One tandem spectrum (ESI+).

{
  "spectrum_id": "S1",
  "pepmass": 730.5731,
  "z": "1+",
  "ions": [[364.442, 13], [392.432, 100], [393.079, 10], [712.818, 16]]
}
Ion formula probably C41H81NO7P+. Some main peaks are unassigned, so the spectrum may be mixed. Retention time: 61.9 min.

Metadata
Sample origin: Homo sapiens
Acquired on: LTQ Orbitrap Velos
Preparation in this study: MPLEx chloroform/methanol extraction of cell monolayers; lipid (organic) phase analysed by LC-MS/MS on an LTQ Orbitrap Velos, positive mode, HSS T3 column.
Run details: treatment: mock infection; time: 24 h; material: primary human airway epithelial cells; method: lipidomics LC-MS/MS positive mode, HSS T3 column, LTQ Orbitrap Velos
Project: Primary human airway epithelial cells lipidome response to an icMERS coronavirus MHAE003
